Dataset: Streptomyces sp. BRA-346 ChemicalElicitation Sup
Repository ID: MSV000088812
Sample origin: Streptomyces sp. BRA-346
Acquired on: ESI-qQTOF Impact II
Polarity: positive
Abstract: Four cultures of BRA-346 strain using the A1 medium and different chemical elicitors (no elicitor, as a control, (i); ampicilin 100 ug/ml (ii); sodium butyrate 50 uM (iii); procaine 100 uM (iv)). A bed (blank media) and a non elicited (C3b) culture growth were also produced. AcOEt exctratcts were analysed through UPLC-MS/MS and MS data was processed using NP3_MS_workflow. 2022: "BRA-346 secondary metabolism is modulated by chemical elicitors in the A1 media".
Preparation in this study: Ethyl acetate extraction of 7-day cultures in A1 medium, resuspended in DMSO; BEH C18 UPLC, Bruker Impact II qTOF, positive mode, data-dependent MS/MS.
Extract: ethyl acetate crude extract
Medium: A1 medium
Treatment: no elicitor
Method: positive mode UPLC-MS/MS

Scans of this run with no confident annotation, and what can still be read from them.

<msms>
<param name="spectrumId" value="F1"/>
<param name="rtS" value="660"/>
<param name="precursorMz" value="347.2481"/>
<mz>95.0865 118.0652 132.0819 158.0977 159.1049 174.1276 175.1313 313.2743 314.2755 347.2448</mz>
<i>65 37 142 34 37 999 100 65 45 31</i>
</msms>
Possibly a dimer of the ion at 174.1276. By mass alone: 174.1276 C12H16N+. Ranked ion formulas (unconfirmed): C24H31N2+ (score 0.42, explains 40%). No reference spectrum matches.

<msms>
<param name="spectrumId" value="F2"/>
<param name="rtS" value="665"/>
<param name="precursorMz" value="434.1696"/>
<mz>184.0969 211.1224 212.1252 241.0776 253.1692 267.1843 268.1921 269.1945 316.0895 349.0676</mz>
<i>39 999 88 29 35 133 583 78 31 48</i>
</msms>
Best ion formula, uncertain: C25H28N3S2+.
Annotated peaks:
  211.1224 = C14H15N2+

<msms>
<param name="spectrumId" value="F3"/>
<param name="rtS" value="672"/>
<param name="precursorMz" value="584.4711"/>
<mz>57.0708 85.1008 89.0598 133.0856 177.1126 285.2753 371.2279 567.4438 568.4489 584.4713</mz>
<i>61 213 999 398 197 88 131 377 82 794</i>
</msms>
[M+NH4]+ of C30H62O9; a weak lead is CCCCCCCCCCCCCCOCCOCCOCCOCCOCCOCCOCCOCCO or something close to it. Likely class: Organooxygen compounds.
Annotated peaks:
  57.0708 = C4H9+
  85.1008 = C6H13+
  89.0598 = C4H9O2+
  133.0856 = C6H13O3+
  177.1126 = C8H17O4+
  371.2279 = C16H35O9+
  584.4713 = C30H66NO9+ (precursor)
Possible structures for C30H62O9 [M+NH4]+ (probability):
  CCCCCCCCCCCCCCOCCOCCOCCOCCOCCOCCOCCOCCO (69%)
  other (31%)

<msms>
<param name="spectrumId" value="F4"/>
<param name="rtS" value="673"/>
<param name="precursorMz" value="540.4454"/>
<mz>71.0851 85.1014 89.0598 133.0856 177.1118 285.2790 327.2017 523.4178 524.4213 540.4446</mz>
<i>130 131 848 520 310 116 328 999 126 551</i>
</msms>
Likely formula C28H58O8 ([M+NH4]+, ion C28H62NO8+). Likely class: Organooxygen compounds.
Annotated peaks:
  71.0851 = C5H11+
  85.1014 = C6H13+
  285.2790 = C18H37O2+
  327.2017 = C14H31O8+
  540.4446 = C28H62NO8+ (precursor)
Possible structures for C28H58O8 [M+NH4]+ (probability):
  CCCCCCCCCCCCCCOCCOCCOCCOCCOCCOCCOCCO (52%)
  other (48%)

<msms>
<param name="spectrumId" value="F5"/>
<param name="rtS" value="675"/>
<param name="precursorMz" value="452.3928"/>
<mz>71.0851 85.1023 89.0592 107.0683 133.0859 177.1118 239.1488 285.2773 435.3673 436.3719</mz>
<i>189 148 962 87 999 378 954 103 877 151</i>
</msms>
Likely CCCCCCCCCCCCCCOCCOCCOCCOCCOCCO or a close isomer (C24H50O6, [M+NH4]+). Likely class: Organooxygen compounds.
Annotated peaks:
  71.0851 = C5H11+
  239.1488 = C10H23O6+
  435.3673 = C24H51O6+
Possible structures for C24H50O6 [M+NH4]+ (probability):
  CCCCCCCCCCCCCCOCCOCCOCCOCCOCCO (72%)
  other (28%)

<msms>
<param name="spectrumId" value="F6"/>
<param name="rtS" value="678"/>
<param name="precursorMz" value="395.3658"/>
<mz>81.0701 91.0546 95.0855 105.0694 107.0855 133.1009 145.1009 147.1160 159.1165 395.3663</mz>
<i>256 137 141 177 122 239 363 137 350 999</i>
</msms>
Best ion formula, uncertain: C29H47+. Likely class: Steroids and steroid derivatives.
Annotated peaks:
  81.0701 = C6H9+
  91.0546 = C7H7+
  95.0855 = C7H11+
  105.0694 = C8H9+
  107.0855 = C8H11+
  133.1009 = C10H13+
  145.1009 = C11H13+
  147.1160 = C11H15+
  159.1165 = C12H15+
  395.3663 = C29H47+ (precursor)
Possible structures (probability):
  Ikshusterol, CCC(CCC(C)C1CCC2C3C(O)C=C4CC(O)CCC4(C)C3CCC12C)C(C)C as [M+H-2H2O]+ (19%)
  Stigmast-4-ene-3,6-diol, CCC(CCC(C)C1CCC2C3CC(O)C4=CC(O)CCC4(C)C3CCC12C)C(C)C as [M+H-2H2O]+ (4%)
  CCC(CCC(C)C1CCC2C3C=CC4=CC=CCC4(C)C3CCC12C)C(C)C as [M+H]+ (4%)
  other (73%)

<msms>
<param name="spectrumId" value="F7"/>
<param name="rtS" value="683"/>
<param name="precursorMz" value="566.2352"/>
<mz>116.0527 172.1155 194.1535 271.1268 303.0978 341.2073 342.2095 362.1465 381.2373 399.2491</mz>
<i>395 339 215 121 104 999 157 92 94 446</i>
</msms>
Formula: undetermined. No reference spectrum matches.

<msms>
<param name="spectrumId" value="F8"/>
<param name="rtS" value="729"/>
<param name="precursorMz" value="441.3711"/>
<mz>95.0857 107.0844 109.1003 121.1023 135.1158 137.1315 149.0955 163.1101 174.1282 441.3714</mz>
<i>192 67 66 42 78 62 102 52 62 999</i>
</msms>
The ion is C30H49O2+. A better scan would help confirm this.
Annotated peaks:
  95.0857 = C7H11+
  109.1003 = C8H13+
  137.1315 = C10H17+
  149.0955 = C10H13O+
  441.3714 = C30H49O2+ (precursor)
Possible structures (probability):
  Protopanaxatriol, CC(C)=CCCC(C)(O)C1CCC2(C)C1C(O)CC1C3(C)CCC(O)C(C)(C)C3C(O)CC12C as [M+H-2H2O]+ (30%)
  Dihydroniloticin, CC(CC(O)C1OC1(C)C)C1CCC2(C)C3=CCC4C(C)(C)C(O)CCC4(C)C3CCC12C as [M+H-H2O]+ (6%)
  Hispidol B, CC(CC(O)C(O)C(C)(C)O)C1CCC2(C)C3=CCC4C(C)(C)C(O)CCC4(C)C3CCC12C as [M+H-2H2O]+ (3%)
  other (61%)

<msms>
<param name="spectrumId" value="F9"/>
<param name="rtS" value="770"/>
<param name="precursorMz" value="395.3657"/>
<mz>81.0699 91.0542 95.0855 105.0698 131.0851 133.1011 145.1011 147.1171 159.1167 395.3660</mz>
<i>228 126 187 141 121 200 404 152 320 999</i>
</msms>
Best ion formula, uncertain: C29H47+. Likely class: Steroids and steroid derivatives.
Annotated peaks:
  81.0699 = C6H9+
  91.0542 = C7H7+
  95.0855 = C7H11+
  105.0698 = C8H9+
  131.0851 = C10H11+
  133.1011 = C10H13+
  145.1011 = C11H13+
  147.1171 = C11H15+
  159.1167 = C12H15+
  395.3660 = C29H47+ (precursor)
Possible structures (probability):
  Ikshusterol, CCC(CCC(C)C1CCC2C3C(O)C=C4CC(O)CCC4(C)C3CCC12C)C(C)C as [M+H-2H2O]+ (19%)
  Stigmast-4-ene-3,6-diol, CCC(CCC(C)C1CCC2C3CC(O)C4=CC(O)CCC4(C)C3CCC12C)C(C)C as [M+H-2H2O]+ (4%)
  CCC(CCC(C)C1CCC2C3C=CC4=CC=CCC4(C)C3CCC12C)C(C)C as [M+H]+ (4%)
  other (73%)

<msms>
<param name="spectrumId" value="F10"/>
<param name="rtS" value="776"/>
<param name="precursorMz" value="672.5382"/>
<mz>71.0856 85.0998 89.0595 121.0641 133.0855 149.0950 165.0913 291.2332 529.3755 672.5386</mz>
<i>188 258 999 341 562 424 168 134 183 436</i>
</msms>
[M+NH4]+ of C38H70O8; a weak lead is CCCCCCCCCCCCCCCCCCc1ccc(OCCOCCOCCOCCOCCOCCOCCO)cc1 or something close to it.
Annotated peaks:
  71.0856 = C5H11+
  121.0641 = C8H9O+
  165.0913 = C10H13O2+
  672.5386 = C38H74NO8+ (precursor)
Possible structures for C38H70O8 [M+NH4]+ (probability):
  CCCCCCCCCCCCCCCCCCc1ccc(OCCOCCOCCOCCOCCOCCOCCO)cc1 (8%)
  CCCCCCCCCOCCOCCOCCOCCOCCOCCOCCOc1ccc(CCCCCCCCC)cc1 (in silico) (3%)
  other (89%)

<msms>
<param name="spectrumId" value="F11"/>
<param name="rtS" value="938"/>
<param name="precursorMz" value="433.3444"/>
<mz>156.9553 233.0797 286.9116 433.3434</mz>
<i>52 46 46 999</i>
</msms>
The ion is C29H46NaO+. Another ion of the same compound would help confirm this.

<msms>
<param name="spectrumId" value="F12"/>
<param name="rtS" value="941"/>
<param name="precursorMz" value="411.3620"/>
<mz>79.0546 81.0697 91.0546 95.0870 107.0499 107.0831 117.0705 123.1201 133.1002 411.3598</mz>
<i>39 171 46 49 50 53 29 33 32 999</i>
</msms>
Likely formula C29H46O ([M+H]+, ion C29H47O+). Likely class: Steroids and steroid derivatives.
Annotated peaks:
  79.0546 = C6H7+
  81.0697 = C6H9+
  91.0546 = C7H7+
  107.0499 = C7H7O+
  117.0705 = C9H9+
  411.3598 = C29H47O+ (precursor)
Possible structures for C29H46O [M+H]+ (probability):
  Stigmasta-3,5-dien-7-one, CCC(CCC(C)C1CCC2C3C(=O)C=C4C=CCCC4(C)C3CCC12C)C(C)C (46%)
  Stigmasta-4,6-dien-3-one, CCC(CCC(C)C1CCC2C3C=CC4=CC(=O)CCC4(C)C3CCC12C)C(C)C (14%)
  CCC(CCC(C)C1CCC2C3CC(=O)C4=CC=CCC4(C)C3CCC12C)C(C)C (4%)
  other (36%)

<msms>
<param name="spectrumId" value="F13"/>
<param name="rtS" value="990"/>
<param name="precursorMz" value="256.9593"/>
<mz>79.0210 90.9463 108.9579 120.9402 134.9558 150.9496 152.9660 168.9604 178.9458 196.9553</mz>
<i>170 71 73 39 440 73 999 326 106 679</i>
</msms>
Reads as inorganic or metal-containing ion.
